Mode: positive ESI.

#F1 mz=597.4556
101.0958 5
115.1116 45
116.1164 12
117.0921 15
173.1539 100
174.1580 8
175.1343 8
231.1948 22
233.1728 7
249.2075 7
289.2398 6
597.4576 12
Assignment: Likely formula C31H64O10 ([M+H]+, ion C31H65O10+). Class: Organooxygen compounds. RT 6.6 min.
Fragment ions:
- m/z 101.0958 C6H13O+
- m/z 115.1116 C7H15O+
- m/z 117.0921 C6H13O2+
- m/z 173.1539 C10H21O2+
- m/z 175.1343 C9H19O3+
- m/z 231.1948 C13H27O3+
- m/z 233.1728 C12H25O4+
- m/z 249.2075 C13H29O4+
- m/z 289.2398 C16H33O4+
- m/z 597.4576 C31H65O10+ precursor
Candidates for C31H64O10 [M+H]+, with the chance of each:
- CCCCOC(C)COC(C)COC(C)COC(C)COC(C)COC(C)COC(C)COC(C)COC(C)CO, p=0.16
- CCCCOCC(C)OCC(C)OCC(C)OCC(C)OCC(C)OCC(C)OCC(C)OCC(C)OCC(C)O, p=0.15
- something else, p=0.69

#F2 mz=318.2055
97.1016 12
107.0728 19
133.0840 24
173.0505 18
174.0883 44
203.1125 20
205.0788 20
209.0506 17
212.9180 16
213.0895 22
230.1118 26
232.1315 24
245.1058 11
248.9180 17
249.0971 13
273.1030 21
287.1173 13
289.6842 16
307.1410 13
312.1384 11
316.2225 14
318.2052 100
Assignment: Ion formula probably C19H28NO3+. This scan alone may not settle the call. Some main peaks are unassigned, so the spectrum may be mixed. RT 6.6 min.

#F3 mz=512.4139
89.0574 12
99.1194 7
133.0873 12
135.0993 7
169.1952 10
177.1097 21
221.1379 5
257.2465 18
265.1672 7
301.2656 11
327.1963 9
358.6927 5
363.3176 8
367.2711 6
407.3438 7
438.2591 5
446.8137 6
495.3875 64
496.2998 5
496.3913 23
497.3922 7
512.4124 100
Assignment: Ion formula probably C26H58NO8+. This scan alone may not settle the call. RT 6.6 min.
Fragment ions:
- m/z 133.0873 C6H13O3+
- m/z 169.1952 C12H25+
- m/z 221.1379 C10H21O5+
- m/z 257.2465 C16H33O2+
- m/z 367.2711 C18H39O7+
- m/z 495.3875 C26H55O8+ (NH3 lost)
- m/z 512.4124 C26H58NO8+ precursor
Candidates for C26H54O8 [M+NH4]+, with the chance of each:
- Dodecylheptaglycol, CCCCCCCCCCCCOCCOCCOCCOCCOCCOCCOCCO, p=0.41
- CCCCCCOCCOCCOCCOCCOCCOCCOCCOCCCCCC, p=0.03
- CCCCCCCOCCOCCOCCOCCOCCOCCOCCOCCCCC, p=0.03
- CCCCCCCCCCCCC(O)COCCOCCOCCOCCOCCOCCO, p=0.03
- something else, p=0.50

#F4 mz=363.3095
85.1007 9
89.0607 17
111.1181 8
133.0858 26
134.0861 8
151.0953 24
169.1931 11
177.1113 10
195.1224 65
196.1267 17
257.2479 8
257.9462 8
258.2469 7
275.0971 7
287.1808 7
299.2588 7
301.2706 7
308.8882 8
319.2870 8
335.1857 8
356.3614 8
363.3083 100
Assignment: [M+H]+ of C20H42O5; a weak lead is 3,6,9,12-Tetraoxatetracosan-1-ol, CCCCCCCCCCCCOCCOCCOCCOCCO or something close to it. Class: Organooxygen compounds. RT 6.7 min.
Fragment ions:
- m/z 85.1007 C6H13+
- m/z 111.1181 C8H15+
- m/z 151.0953 C6H15O4+
- m/z 195.1224 C8H19O5+
- m/z 257.2479 C16H33O2+
- m/z 299.2588 C18H35O3+ (C2H8O2 lost)
- m/z 301.2706 C18H37O3+ (C2H6O2 lost)
- m/z 319.2870 C18H39O4+ (C2H4O lost)
- m/z 363.3083 C20H43O5+ precursor
Candidates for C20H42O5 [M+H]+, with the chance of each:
- 3,6,9,12-Tetraoxatetracosan-1-ol, CCCCCCCCCCCCOCCOCCOCCOCCO, p=0.33
- 2-[2-[2-[2-(3-methylundecoxy)ethoxy]ethoxy]ethoxy]ethanol, CCCCCCCCC(C)CCOCCOCCOCCOCCO, p=0.06
- 2-[2-[2-[2-(2-methylundecoxy)ethoxy]ethoxy]ethoxy]ethanol, CCCCCCCCCC(C)COCCOCCOCCOCCO, p=0.04
- 2-[2-[2-[2-(8-methylundecoxy)ethoxy]ethoxy]ethoxy]ethanol, CCCC(C)CCCCCCCOCCOCCOCCOCCO, p=0.03
- something else, p=0.54

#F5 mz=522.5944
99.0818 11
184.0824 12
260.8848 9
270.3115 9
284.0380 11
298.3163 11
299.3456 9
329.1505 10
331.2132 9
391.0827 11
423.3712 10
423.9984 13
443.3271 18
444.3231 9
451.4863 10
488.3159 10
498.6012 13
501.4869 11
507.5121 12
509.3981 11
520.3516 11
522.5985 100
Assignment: Ion formula probably C36H76N+. This scan alone may not settle the call. Some main peaks are unassigned, so the spectrum may be mixed. RT 6.7 min.

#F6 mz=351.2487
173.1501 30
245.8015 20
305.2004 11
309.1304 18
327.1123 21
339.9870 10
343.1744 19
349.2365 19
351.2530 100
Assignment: The ion is C19H36NaO4+. Another ion of the same compound would help confirm this. RT 6.7 min.

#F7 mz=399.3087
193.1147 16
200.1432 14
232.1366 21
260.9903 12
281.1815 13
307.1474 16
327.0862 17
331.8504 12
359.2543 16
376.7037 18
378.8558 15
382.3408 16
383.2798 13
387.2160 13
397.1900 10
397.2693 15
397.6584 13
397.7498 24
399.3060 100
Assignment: Ion formula probably C21H44NaO5+. Another ion of the same compound would help confirm this. Some main peaks are unassigned, so the spectrum may be mixed. RT 6.9 min.

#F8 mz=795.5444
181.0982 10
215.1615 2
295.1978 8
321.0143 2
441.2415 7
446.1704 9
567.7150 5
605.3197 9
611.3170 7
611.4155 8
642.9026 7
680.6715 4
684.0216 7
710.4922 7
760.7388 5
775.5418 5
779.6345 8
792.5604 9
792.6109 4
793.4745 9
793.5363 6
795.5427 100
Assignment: Ion formula probably C39H80NaO14+. This scan alone may not settle the call. RT 6.9 min.

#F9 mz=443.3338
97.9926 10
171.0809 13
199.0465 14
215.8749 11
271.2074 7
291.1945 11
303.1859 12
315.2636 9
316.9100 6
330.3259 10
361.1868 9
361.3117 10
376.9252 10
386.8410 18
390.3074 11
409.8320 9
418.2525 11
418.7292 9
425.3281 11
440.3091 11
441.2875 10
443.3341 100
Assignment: Ion formula probably C23H48NaO6+. Another ion of the same compound would help confirm this. RT 6.9 min.

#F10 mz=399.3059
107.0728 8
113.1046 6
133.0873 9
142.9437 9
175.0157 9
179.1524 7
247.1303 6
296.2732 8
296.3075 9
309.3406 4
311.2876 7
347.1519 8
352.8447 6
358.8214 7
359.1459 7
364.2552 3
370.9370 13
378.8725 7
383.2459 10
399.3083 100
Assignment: Ion formula probably C21H44NaO5+. Another ion of the same compound would help confirm this. RT 6.9 min.

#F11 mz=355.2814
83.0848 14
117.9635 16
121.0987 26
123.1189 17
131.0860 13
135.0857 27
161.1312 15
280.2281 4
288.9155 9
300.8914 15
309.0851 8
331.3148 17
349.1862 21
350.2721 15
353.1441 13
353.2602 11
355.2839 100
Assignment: Ion formula probably C21H39O4+. This scan alone may not settle the call. RT 6.9 min.

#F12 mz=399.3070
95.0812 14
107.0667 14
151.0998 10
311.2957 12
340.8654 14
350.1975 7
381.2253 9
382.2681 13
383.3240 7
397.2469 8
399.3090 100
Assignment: Ion formula probably C21H44NaO5+. Another ion of the same compound would help confirm this. RT 6.9 min.

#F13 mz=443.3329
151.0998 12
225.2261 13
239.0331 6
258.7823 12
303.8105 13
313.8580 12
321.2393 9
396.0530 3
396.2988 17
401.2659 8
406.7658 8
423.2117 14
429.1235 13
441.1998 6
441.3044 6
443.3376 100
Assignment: Ion formula probably C23H48NaO6+. Another ion of the same compound would help confirm this. RT 6.9 min.

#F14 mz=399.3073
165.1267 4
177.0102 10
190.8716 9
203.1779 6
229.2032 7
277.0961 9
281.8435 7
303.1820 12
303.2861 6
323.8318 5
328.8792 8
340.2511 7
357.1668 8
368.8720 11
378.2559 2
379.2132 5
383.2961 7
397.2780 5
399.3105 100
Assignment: Ion formula probably C21H44NaO5+. Another ion of the same compound would help confirm this. RT 6.9 min.

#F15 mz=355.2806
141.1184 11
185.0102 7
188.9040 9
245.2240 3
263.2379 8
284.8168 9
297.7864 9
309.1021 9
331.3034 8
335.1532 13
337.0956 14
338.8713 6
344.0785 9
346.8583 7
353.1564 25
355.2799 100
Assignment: Ion formula probably C21H39O4+. This scan alone may not settle the call. RT 6.9 min.

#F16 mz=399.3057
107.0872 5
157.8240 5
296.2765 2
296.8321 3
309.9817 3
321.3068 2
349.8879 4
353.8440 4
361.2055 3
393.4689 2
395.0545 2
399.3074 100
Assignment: Ion formula probably C21H44NaO5+. Another ion of the same compound would help confirm this. RT 7.0 min.

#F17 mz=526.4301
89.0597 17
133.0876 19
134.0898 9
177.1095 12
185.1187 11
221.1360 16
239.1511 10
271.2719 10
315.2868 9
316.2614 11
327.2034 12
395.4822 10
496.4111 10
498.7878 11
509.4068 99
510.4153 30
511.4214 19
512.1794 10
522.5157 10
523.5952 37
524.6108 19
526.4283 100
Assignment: Likely formula C27H56O8 ([M+NH4]+, ion C27H60NO8+). Class: Organooxygen compounds. This scan alone may not settle the call. RT 7.0 min.
Fragment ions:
- m/z 185.1187 C10H17O3+
- m/z 327.2034 C14H31O8+
- m/z 509.4068 C27H57O8+ (NH3 lost)
- m/z 526.4283 C27H60NO8+ precursor
Candidates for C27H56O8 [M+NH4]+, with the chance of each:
- CCCCCCCCCCCCCOCCOCCOCCOCCOCCOCCOCCO, p=0.18
- CC(C)CCCCCCCCCCOCCOCCOCCOCCOCCOCCOCCO, p=0.13
- something else, p=0.69

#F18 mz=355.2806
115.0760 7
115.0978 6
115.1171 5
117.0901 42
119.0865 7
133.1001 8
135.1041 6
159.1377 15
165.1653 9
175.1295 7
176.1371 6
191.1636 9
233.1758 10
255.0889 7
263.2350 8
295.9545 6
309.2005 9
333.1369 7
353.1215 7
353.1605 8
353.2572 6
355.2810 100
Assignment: Tentatively the lipid MG 18:2 (C21H38O4, [M+H]+). This scan alone may not settle the call. RT 7.1 min.
Fragment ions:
- m/z 115.0760 C6H11O2+
- m/z 117.0901 C6H13O2+
- m/z 119.0865 C9H11+
- m/z 133.1001 C10H13+
- m/z 159.1377 C9H19O2+
- m/z 165.1653 C12H21+
- m/z 191.1636 C10H23O3+
- m/z 233.1758 C12H25O4+
- m/z 263.2350 C18H31O+ (C3H8O3 lost)
- m/z 355.2810 C21H39O4+ precursor

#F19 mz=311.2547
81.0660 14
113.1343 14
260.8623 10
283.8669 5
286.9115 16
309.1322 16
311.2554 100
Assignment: Ion formula probably C19H35O3+. This scan alone may not settle the call. RT 7.1 min.

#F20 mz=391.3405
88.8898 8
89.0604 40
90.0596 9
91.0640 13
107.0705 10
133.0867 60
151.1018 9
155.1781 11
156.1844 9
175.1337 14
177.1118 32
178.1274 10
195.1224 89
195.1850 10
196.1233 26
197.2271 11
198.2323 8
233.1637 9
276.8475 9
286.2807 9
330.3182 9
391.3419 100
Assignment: Likely formula C22H46O5 ([M+H]+, ion C22H47O5+). Class: Organooxygen compounds. RT 7.4 min.
Fragment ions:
- m/z 107.0705 C4H11O3+
- m/z 155.1781 C11H23+
- m/z 175.1337 C9H19O3+
- m/z 195.1224 C8H19O5+
- m/z 197.2271 C14H29+
- m/z 391.3419 C22H47O5+ precursor
Candidates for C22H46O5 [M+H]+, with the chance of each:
- 2-[2-[2-(2-tetradecoxyethoxy)ethoxy]ethoxy]ethanol, CCCCCCCCCCCCCCOCCOCCOCCOCCO, p=0.37
- 2-[2-[2-(2-tetradecan-6-yloxyethoxy)ethoxy]ethoxy]ethanol, CCCCCCCCC(CCCCC)OCCOCCOCCOCCO, p=0.08
- 1-[2-[2-[2-(2-heptoxyethoxy)ethoxy]ethoxy]ethoxy]heptane, CCCCCCCOCCOCCOCCOCCOCCCCCCC, p=0.07
- 1-[2-[2-[2-(2-hexoxyethoxy)ethoxy]ethoxy]ethoxy]octane, CCCCCCCCOCCOCCOCCOCCOCCCCCC, p=0.06
- 2-[2-[2-(2-tetradecan-7-yloxyethoxy)ethoxy]ethoxy]ethanol, CCCCCCCC(CCCCCC)OCCOCCOCCOCCO, p=0.05
- something else, p=0.37

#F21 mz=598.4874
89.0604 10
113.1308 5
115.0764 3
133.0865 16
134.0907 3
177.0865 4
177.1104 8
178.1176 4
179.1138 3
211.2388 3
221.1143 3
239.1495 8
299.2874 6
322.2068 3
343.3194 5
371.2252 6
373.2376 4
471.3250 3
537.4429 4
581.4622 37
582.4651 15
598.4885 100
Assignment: Likely formula C31H64O9 ([M+NH4]+, ion C31H68NO9+). RT 7.6 min.
Fragment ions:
- m/z 113.1308 C8H17+
- m/z 115.0764 C6H11O2+
- m/z 239.1495 C10H23O6+
- m/z 371.2252 C16H35O9+
- m/z 581.4622 C31H65O9+ (NH3 lost)
- m/z 598.4885 C31H68NO9+ precursor
Candidates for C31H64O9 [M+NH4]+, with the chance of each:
- CCCCCCCCCCCCCCCOCCOCCOCCOCCOCCOCCOCCOCCO, p=0.51
- something else, p=0.49

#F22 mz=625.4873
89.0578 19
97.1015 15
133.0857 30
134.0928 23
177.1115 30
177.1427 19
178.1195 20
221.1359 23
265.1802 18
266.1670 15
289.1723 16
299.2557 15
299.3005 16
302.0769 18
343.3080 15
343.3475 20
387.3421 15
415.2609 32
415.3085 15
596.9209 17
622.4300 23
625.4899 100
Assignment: The ion is C33H69O10+. This scan alone may not settle the call. Some main peaks are unassigned, so the spectrum may be mixed. RT 7.6 min.

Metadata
Organism: Homo sapiens
Acquired on: maXis
Study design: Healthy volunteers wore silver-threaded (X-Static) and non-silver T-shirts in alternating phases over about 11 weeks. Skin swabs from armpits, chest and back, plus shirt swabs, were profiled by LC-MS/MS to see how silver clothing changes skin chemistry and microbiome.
This injection: time: Week 6; material: skin swab, armpit; method: reverse phase C18, positive ESI, Maxis Impact II; clinical group: healthy
Study: Lululemon clothes study
